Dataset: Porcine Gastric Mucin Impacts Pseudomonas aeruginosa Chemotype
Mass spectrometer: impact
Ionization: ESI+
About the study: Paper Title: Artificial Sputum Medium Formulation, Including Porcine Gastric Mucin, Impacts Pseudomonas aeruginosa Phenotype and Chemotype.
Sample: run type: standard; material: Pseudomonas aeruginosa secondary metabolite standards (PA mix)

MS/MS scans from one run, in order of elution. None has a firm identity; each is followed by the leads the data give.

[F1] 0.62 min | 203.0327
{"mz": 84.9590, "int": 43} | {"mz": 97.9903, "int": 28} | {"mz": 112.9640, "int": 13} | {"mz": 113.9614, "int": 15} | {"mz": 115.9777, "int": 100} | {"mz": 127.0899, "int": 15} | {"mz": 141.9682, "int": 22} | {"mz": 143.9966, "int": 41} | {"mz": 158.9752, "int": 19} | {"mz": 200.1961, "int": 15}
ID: Reads as inorganic or metal-containing ion. A better scan would help confirm this.

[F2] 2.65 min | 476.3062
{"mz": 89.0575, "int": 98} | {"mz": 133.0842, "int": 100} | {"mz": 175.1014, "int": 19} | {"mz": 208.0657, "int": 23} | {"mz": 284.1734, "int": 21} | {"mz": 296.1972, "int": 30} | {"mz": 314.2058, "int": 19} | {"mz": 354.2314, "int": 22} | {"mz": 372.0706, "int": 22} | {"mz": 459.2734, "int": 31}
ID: Best ion formula, uncertain: C20H46NO11+. Much of the strong signal is not assigned to this ion.

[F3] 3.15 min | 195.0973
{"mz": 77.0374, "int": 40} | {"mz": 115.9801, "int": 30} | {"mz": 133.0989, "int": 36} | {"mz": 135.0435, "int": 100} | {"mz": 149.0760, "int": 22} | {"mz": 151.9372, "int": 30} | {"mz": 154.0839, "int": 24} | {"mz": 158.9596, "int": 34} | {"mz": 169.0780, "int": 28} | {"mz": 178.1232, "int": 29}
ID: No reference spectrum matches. Formula: undetermined.

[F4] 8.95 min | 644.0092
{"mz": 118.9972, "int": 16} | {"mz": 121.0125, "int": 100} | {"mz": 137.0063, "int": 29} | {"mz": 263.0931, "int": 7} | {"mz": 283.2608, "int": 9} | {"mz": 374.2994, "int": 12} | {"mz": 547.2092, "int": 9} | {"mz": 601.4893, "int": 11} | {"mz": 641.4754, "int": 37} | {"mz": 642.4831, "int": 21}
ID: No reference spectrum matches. Formula: undetermined.

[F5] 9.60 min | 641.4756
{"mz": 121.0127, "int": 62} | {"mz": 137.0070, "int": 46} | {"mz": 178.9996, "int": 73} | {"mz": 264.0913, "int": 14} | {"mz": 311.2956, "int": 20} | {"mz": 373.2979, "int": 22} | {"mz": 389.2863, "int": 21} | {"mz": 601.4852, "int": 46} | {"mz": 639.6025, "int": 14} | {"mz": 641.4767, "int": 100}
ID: Best ion formula, uncertain: C40H65O6+.

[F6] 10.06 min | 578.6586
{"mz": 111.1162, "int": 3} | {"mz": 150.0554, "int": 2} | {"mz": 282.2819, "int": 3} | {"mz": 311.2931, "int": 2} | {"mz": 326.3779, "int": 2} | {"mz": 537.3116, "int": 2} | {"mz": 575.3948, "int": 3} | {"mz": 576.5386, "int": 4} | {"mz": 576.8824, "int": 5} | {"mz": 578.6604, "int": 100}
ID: Best ion formula, uncertain: C40H84N+.

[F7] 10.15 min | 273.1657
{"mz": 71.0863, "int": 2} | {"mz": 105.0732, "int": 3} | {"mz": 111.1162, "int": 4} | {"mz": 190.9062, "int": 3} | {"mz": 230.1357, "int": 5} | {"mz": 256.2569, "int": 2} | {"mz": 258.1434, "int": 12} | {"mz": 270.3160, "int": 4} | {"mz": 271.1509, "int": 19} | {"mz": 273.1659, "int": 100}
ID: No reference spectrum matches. Tentative formulas, best first: C18H25S+ (44% of fragment height). Low-mass fragments fit 111.1162 C8H15+, 71.0863 C5H11+.

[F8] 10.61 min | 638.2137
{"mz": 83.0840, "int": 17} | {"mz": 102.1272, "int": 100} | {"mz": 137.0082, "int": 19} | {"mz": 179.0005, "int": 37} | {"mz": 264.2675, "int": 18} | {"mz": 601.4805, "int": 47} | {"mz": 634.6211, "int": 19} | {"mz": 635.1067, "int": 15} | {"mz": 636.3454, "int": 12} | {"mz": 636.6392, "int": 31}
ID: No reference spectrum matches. Formula: undetermined. Low-mass fragments fit 102.1272 C6H16N+.

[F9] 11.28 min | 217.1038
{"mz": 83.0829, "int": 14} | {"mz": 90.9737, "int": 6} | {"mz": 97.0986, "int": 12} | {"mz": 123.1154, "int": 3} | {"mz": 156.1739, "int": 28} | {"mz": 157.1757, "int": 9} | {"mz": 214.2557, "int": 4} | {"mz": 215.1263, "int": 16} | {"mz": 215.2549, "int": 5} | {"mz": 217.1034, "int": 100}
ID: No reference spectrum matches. Formula: undetermined.

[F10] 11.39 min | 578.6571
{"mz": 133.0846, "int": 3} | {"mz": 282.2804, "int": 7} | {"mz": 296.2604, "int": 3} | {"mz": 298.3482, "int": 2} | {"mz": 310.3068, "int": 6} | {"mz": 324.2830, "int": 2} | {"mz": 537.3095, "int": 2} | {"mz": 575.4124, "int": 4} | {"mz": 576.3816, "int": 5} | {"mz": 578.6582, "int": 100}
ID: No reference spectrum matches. Formula: undetermined.

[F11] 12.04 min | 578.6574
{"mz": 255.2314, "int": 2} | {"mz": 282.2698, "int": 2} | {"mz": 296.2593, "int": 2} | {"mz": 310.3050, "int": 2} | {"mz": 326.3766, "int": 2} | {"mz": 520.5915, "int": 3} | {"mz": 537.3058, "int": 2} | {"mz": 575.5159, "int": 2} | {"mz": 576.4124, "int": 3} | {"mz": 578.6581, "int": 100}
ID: Best ion formula, uncertain: C40H84N+.

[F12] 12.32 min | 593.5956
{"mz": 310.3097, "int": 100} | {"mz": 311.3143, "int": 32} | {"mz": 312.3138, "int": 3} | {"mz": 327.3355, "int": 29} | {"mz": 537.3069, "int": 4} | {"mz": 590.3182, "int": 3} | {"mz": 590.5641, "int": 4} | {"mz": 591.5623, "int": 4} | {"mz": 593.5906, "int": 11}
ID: [M+H]+ of C38H76N2O2; probably CCCCCCCCCCCCCCCCCC(=O)NCCNC(=O)CCCCCCCCCCCCCCCCC or a near isomer.
Annotated peaks: 310.3097 C20H40NO+; 327.3355 C20H43N2O+; 593.5906 C38H77N2O2+ (precursor)
Ranked candidates for C38H76N2O2 [M+H]+: CCCCCCCCCCCCCCCCCC(=O)NCCNC(=O)CCCCCCCCCCCCCCCCC (72%); not listed (28%)
